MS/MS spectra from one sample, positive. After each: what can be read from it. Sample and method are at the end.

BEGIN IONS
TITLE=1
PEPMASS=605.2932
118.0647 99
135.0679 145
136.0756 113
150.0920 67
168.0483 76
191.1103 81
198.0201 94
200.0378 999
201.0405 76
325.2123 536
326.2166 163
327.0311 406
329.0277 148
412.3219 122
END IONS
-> By mass alone: 150.0920 C9H12NO+, 136.0756 C8H10NO+. Elutes at 395 s.

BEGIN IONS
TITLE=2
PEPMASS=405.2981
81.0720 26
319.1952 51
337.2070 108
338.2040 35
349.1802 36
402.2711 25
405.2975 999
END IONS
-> Ion formula C23H42NaO4+; adduct and structure open. This ion alone may not settle the call. Elutes at 394 s.

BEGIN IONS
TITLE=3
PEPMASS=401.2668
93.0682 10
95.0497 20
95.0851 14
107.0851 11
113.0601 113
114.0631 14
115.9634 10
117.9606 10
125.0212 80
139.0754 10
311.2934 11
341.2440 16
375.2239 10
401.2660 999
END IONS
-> Likely formula C23H38O4 ([M+Na]+, ion C23H38NaO4+). Confidence 0.87. Elutes at 386 s.
Annotated peaks: 95.0497: C6H7O+; 95.0851: C7H11+; 107.0851: C8H11+; 113.0601: C6H9O2+; 125.0212: C4H6NaO3+; 139.0754: C8H11O2+; 401.2660: C23H38NaO4+ precursor
Chance of each structure for C23H38O4 [M+Na]+: Persenone A, CCCCCC=CCC=CCCCCCC=CC(=O)CC(O)COC(C)=O (7%); CCC=CC=CC=CCCCCCCCCC1(C)CC(C)(CC(=O)O)OO1 (6%); something else (87%)
